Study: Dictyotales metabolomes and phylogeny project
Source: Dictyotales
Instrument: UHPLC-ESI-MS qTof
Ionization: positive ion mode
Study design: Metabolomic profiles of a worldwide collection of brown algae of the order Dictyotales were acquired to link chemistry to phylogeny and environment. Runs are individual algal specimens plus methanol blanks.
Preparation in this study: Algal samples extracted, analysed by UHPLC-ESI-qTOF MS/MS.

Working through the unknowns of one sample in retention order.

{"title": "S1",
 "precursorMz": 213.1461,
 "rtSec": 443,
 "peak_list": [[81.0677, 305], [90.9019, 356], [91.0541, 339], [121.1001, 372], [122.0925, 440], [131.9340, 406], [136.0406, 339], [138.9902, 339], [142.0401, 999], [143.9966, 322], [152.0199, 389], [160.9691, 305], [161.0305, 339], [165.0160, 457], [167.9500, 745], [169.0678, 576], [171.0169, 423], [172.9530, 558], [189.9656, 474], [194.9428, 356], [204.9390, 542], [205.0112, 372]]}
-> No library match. No confident formula.

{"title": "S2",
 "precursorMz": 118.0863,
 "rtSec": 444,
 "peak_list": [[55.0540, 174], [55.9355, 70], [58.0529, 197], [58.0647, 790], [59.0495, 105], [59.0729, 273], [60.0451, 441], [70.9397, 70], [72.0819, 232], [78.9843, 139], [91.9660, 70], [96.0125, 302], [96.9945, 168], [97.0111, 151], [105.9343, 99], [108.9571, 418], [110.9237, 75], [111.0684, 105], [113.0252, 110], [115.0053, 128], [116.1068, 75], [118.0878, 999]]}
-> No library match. No confident formula. Losses from the precursor: CH2O2 to 72.0819, C2H4O2 to 58.0647. Fragments with one fitting formula: 60.0451 C2H6NO+, 59.0495 C3H7O+, 58.0647 C3H8N+, 55.0540 C4H7+.

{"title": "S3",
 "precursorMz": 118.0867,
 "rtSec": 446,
 "peak_list": [[55.0538, 220, "C4H7+ (loss of CH5NO2)"], [56.0268, 161], [58.0649, 619, "C3H8N+ (loss of C2H4O2)"], [58.0763, 77], [59.0738, 149], [60.0438, 856, "C2H6NO+ (loss of C3H6O)"], [69.9378, 101], [72.0818, 155], [72.0839, 143], [90.9467, 166], [95.0144, 71], [96.9946, 155], [97.0069, 131], [104.0256, 83], [107.9668, 83], [108.9654, 119], [110.9576, 83], [112.9585, 190], [113.9630, 113], [114.9551, 83], [115.0060, 214], [118.0856, 999, "C5H12NO2+ (precursor)"]]}
-> Best ion formula, uncertain: C5H12NO2+.

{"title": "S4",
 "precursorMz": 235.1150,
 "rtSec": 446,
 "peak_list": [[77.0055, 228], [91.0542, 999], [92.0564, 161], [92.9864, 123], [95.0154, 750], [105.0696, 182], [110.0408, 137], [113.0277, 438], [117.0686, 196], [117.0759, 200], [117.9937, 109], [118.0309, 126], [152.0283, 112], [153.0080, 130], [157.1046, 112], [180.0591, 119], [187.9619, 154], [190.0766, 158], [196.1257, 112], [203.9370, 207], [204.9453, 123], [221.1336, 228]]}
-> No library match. No confident formula. Fragments with one fitting formula: 105.0696 C8H9+, 91.0542 C7H7+. Commonly read as 91.0542 (benzyl or tropylium), though other structures fit.

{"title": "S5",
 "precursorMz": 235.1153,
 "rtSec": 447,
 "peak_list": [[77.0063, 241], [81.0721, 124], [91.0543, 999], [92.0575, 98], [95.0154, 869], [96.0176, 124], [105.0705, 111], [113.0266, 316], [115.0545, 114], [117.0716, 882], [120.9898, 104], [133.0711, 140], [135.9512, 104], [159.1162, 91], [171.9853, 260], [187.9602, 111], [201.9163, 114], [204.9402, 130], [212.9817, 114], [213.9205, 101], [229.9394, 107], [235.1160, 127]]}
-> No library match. No confident formula. Fragments with one fitting formula: 159.1162 C12H15+, 115.0545 C9H7+, 105.0705 C8H9+, 91.0543 C7H7+. Commonly read as 91.0543 (benzyl or tropylium), though other structures fit.

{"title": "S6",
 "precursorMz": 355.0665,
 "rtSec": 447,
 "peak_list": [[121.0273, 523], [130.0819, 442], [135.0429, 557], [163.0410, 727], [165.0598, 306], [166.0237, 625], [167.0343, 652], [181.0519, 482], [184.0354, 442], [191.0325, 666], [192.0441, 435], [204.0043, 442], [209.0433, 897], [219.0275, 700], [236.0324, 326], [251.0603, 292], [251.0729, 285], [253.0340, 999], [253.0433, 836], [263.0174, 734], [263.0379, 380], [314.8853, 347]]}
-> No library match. No confident formula. Fragments with one fitting formula: 166.0237 C6H4N3O3+.

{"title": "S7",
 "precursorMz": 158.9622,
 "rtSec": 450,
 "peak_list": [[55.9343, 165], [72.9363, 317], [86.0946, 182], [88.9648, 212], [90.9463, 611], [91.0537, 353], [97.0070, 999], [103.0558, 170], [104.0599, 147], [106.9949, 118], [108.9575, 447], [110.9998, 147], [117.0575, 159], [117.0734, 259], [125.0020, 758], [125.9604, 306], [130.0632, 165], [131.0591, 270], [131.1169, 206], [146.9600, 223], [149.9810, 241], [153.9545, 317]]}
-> Reads as inorganic or metal-containing ion. A better scan would help confirm this.

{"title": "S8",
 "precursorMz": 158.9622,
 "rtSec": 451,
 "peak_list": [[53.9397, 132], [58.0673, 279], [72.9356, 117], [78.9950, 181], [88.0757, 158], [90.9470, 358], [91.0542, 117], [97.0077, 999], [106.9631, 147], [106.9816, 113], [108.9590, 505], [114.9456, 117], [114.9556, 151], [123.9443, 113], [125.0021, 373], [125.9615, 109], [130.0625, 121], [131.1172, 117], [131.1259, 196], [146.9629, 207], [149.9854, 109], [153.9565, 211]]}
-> Reads as inorganic or metal-containing ion. A better scan would help confirm this.

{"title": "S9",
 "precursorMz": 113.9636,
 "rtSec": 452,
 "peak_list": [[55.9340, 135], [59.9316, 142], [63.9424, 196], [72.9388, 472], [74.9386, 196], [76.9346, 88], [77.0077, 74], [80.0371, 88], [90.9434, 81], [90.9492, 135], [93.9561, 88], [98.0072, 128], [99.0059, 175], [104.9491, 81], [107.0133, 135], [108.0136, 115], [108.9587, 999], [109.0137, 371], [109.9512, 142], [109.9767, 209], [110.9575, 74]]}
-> Reads as inorganic or metal-containing ion.

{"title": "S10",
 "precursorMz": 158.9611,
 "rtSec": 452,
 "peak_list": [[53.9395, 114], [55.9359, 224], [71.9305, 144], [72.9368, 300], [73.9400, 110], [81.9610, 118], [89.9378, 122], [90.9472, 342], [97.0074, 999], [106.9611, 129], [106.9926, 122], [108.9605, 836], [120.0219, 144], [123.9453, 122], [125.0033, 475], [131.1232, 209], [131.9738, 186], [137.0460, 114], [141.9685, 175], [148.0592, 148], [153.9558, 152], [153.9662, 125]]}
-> Reads as inorganic or metal-containing ion.

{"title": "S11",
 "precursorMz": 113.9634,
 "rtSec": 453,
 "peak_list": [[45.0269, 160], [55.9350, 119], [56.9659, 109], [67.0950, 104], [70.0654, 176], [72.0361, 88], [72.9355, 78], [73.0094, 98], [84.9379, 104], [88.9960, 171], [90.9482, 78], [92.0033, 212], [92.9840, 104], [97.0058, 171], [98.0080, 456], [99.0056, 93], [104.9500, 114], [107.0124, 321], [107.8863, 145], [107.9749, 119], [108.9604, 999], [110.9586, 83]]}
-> Reads as inorganic or metal-containing ion. A better scan would help confirm this.

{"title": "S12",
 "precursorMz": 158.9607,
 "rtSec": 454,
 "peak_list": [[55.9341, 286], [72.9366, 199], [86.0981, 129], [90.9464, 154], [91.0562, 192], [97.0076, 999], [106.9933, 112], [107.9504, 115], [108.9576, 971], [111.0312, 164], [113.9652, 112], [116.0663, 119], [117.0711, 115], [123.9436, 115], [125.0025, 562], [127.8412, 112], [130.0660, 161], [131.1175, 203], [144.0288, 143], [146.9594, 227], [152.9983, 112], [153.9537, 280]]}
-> Reads as inorganic or metal-containing ion.

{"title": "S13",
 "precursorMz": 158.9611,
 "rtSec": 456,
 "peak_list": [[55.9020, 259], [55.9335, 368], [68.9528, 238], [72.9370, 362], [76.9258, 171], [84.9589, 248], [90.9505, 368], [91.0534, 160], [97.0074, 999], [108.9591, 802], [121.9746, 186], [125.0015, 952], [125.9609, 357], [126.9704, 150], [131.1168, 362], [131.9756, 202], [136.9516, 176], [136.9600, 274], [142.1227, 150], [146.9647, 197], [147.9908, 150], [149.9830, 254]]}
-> Reads as inorganic or metal-containing ion.

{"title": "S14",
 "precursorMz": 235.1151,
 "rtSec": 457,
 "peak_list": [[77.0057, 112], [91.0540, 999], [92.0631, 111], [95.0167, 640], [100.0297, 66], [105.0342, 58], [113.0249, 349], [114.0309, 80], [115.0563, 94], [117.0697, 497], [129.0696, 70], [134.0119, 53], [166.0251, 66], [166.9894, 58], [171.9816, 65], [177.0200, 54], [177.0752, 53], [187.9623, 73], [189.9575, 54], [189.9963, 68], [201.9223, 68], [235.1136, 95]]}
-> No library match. No confident formula. Fragments with one fitting formula: 129.0696 C10H9+, 117.0697 C9H9+, 91.0540 C7H7+. Commonly read as 91.0540 (benzyl or tropylium), though other structures fit.

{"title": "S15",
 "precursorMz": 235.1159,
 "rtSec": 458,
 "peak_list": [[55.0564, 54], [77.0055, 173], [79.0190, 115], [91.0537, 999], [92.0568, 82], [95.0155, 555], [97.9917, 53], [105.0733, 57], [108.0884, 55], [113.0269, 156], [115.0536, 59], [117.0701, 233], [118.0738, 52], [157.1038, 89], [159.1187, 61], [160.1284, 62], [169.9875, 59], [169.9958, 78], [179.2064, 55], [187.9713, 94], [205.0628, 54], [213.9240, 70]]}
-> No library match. No confident formula. Fragments with one fitting formula: 117.0701 C9H9+, 115.0536 C9H7+, 91.0537 C7H7+. Commonly read as 91.0537 (benzyl or tropylium), though other structures fit.

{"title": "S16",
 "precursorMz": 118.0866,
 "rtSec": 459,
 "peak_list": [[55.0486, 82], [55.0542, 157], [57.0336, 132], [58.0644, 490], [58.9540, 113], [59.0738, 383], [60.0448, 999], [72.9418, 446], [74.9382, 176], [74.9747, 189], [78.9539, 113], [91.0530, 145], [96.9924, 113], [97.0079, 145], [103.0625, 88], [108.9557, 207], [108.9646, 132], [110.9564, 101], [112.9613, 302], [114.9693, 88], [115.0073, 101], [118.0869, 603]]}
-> Best ion formula, uncertain: C5H12NO2+.

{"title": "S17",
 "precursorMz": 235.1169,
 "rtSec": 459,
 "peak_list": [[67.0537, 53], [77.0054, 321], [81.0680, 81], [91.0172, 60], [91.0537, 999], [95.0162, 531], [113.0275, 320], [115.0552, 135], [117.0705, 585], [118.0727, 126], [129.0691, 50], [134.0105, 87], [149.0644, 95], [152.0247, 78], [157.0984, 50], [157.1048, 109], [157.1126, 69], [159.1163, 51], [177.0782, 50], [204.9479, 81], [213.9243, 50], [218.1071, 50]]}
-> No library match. No confident formula. Fragments with one fitting formula: 117.0705 C9H9+, 67.0537 C5H7+.

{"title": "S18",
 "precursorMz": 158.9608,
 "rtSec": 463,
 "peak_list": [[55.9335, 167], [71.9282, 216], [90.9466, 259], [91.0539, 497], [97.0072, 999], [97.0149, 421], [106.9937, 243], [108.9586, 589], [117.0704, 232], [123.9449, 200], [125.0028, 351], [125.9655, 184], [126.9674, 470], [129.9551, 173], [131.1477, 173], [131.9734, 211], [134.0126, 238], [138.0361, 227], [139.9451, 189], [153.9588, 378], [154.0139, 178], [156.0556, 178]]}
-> Reads as inorganic or metal-containing ion. A better scan would help confirm this.

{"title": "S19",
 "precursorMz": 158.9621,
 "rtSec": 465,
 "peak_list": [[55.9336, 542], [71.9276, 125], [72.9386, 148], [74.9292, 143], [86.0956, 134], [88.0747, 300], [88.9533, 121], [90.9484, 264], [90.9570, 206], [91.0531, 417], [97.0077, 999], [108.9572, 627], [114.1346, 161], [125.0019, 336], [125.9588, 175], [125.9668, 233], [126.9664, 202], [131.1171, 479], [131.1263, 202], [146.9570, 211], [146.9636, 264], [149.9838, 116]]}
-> Reads as inorganic or metal-containing ion. A better scan would help confirm this.

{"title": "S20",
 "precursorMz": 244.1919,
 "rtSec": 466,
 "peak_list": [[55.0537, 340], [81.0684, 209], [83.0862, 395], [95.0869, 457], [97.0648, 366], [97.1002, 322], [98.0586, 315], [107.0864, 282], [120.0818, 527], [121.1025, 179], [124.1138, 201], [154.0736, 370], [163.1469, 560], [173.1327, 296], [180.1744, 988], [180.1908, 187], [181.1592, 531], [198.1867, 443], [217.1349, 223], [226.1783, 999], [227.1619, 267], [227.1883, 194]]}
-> Composition C13H26NO3+; not identified further. A better scan would help confirm this.

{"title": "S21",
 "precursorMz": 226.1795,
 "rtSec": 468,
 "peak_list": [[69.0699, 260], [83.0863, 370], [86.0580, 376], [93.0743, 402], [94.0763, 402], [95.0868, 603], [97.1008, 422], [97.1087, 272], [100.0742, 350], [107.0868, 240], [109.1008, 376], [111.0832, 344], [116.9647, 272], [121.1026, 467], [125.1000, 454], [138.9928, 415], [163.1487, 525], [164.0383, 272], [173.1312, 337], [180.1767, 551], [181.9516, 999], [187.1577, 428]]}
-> Composition C13H24NO2+; not identified further. Much of the strong signal is not assigned to this ion.

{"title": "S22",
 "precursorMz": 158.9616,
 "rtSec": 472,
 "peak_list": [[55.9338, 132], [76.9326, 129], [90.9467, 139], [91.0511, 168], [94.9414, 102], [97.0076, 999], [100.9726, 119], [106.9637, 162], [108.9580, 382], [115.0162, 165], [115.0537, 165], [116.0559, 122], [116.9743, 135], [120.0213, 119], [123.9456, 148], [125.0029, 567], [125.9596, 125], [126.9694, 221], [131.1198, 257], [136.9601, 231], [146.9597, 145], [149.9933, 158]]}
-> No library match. No confident formula.
